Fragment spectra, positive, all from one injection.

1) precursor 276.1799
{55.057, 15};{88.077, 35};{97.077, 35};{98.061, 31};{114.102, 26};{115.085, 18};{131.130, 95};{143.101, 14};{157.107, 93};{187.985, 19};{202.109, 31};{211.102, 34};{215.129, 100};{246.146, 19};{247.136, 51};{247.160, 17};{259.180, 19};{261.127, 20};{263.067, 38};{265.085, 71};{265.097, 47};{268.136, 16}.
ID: Ion formula probably C13H26NO5+. A better scan would help confirm this. Elutes at 11.7 min.

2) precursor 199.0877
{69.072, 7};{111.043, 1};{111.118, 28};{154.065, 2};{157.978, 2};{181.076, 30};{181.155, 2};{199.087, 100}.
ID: C12H11N2O+; most likely C12H10N2O as [M+H]+. No structure assigned. Elutes at 11.8 min.

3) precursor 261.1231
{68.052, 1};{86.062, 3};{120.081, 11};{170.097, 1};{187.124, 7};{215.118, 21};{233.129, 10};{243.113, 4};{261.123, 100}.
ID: Fragment formulas: 233.129 C13H17N2O2+, 215.118 C13H15N2O+, 187.124 C12H15N2+, 120.081 C8H10N+. [M+H]+ of C14H16N2O3; probably cyclo(-L-Phe-D-6-Hyp), O=C1C(Cc2ccccc2)N=C(O)C2(O)CCCN12 or a near isomer. Elutes at 11.8 min.
Candidates for C14H16N2O3 [M+H]+, with the chance of each: cyclo(Phe-4-Hyp), O=C1C(Cc2ccccc2)N=C(O)C2CC(O)CN12: 30%; cyclo(-L-Phe-D-6-Hyp), O=C1C(Cc2ccccc2)N=C(O)C2(O)CCCN12: 22%; O=C1NC(Cc2ccccc2)C(=O)N2CCC(O)C12: 8%; 3S-hydroxylcyclo(S-Pro-S-Phe), O=C1NC(Cc2ccccc2)C(=O)N2C(O)CCC12: 6%; something else: 34%

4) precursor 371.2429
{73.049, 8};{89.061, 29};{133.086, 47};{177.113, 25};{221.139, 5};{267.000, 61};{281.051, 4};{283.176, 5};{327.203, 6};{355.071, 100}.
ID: Likely siloxane background ion. Elutes at 11.8 min.

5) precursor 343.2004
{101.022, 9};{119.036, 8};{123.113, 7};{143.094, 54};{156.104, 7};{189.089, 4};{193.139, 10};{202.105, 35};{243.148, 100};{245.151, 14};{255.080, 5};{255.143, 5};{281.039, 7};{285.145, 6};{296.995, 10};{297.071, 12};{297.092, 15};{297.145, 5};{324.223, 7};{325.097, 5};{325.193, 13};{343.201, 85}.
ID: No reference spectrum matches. No confident formula. Precursor loses H2O to 325.193. By mass alone: 156.104 C8H14NO2+. Elutes at 11.8 min.

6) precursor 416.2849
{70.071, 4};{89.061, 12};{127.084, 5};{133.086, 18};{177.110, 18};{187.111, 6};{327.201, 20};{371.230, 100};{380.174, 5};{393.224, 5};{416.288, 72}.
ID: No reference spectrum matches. No confident formula. Precursor loses C2H7N to 371.230. By mass alone: 89.061 C4H9O2+. Elutes at 11.8 min.

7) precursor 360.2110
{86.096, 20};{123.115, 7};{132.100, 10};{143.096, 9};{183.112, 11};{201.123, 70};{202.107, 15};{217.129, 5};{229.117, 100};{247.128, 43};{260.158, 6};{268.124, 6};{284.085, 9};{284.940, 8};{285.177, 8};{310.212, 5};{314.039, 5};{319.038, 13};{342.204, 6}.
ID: C16H30N3O6+; most likely C16H29N3O6 as [M+H]+. No structure assigned. A better scan would help confirm this. Elutes at 11.9 min.

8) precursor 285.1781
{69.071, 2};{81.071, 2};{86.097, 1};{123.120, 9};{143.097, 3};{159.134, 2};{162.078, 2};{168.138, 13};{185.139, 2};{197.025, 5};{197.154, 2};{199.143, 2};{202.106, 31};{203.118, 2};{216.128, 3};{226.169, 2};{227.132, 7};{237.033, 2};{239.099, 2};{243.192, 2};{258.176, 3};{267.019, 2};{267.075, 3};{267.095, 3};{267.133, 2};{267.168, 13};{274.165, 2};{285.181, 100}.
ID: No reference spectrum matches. No confident formula. Precursor loses H2O to 267.168. By mass alone: 69.071 C5H9+. Elutes at 11.9 min.

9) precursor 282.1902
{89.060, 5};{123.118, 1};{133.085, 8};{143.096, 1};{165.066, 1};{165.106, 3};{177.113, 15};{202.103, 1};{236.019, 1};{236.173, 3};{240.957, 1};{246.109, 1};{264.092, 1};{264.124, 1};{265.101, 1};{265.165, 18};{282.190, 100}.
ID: Likely 18-Crown-6, C1COCCOCCOCCOCCOCCO1 (C12H24O6, [M+NH4]+). A better scan would help confirm this. Elutes at 11.9 min.
Candidates for C12H24O6 [M+NH4]+, with the chance of each: 18-Crown-6, C1COCCOCCOCCOCCOCCO1: 74%; something else: 26%

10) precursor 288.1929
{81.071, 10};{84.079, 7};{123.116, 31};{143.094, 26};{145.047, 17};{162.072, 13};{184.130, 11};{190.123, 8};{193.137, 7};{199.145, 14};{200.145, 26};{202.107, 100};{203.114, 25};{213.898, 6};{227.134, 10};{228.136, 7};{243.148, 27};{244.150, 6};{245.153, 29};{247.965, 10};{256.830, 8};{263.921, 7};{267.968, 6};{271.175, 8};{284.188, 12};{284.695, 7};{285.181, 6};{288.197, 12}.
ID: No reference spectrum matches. No confident formula. By mass alone: 84.079 C5H10N+, 81.071 C6H9+. Elutes at 12.0 min.

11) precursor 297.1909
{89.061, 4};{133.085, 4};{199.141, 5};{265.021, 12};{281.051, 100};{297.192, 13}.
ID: Composition C13H29O7+; not identified further. A better scan would help confirm this. Much of the strong signal is not assigned to this ion. Elutes at 12.0 min.

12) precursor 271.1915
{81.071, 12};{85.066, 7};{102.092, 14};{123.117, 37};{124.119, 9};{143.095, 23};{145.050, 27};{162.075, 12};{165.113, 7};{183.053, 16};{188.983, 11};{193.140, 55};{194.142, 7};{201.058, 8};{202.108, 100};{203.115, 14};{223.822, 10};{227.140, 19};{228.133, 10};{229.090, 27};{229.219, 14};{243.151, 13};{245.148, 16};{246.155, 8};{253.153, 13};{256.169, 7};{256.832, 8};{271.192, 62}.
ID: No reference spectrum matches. No confident formula. By mass alone: 123.117 C9H15+, 81.071 C6H9+. Elutes at 12.0 min.

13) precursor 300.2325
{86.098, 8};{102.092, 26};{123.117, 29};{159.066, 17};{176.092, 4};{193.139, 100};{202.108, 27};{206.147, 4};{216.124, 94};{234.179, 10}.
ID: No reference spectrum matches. No confident formula. By mass alone: 123.117 C9H15+, 86.098 C5H12N+. Elutes at 12.0 min.

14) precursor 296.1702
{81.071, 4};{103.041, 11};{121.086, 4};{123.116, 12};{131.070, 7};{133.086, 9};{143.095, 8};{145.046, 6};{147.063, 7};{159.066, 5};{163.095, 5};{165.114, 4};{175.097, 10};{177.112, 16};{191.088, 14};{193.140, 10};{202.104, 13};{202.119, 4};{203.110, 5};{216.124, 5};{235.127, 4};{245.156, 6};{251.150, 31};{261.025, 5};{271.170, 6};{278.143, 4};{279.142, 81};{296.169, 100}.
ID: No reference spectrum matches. Tentative formulas, best first: C12H26NO7+ 0.66. The first would be C12H22O7 as [M+NH4]+. Precursor loses CH3NO to 251.150. By mass alone: 121.086 C5H13O3+. Elutes at 12.1 min.

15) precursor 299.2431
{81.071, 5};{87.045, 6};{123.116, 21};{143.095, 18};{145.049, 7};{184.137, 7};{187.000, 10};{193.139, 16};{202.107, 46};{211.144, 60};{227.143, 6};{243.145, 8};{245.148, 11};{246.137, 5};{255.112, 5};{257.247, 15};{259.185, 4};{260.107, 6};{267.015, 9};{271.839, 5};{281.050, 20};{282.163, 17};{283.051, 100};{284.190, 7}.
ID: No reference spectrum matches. No confident formula. By mass alone: 87.045 C4H7O2+, 81.071 C6H9+. Elutes at 12.1 min.

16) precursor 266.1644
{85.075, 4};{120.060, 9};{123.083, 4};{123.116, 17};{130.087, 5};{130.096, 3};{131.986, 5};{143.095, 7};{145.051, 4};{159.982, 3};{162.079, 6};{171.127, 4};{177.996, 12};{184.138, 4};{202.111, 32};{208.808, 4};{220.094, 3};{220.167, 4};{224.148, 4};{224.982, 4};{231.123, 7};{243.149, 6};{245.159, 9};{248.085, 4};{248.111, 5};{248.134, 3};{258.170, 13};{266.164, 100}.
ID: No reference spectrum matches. No confident formula. By mass alone: 130.096 C5H12N3O+, 85.075 C4H9N2+. Elutes at 12.1 min.

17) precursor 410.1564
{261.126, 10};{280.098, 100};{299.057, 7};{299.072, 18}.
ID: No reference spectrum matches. Tentative formulas, best first: C23H24NO6+ 0.13. Elutes at 12.1 min.

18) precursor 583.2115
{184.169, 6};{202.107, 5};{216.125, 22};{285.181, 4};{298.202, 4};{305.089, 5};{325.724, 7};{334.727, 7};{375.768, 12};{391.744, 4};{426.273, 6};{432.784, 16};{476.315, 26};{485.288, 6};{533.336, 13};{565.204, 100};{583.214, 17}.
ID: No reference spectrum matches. Tentative formulas, best first: C26H35N2O13+ 0.14. Precursor loses H2O to 565.204. Elutes at 12.1 min.

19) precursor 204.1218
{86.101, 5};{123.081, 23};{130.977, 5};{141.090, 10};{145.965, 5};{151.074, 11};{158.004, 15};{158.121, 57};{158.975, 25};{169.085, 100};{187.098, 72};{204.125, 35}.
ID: Composition C9H18NO4+; not identified further. A better scan would help confirm this. Elutes at 12.2 min.

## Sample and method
Mass spectrometer: TripleTOF 5600
Preparation in this study: Cell-free supernatant lyophilized, extracted with cold acetone, resuspended in water:acetonitrile 95:5. Phenyl-Hexyl nanoLC, TripleTOF 5600+ ESI positive, data-dependent acquisition.
Run type: pooled QC
Method: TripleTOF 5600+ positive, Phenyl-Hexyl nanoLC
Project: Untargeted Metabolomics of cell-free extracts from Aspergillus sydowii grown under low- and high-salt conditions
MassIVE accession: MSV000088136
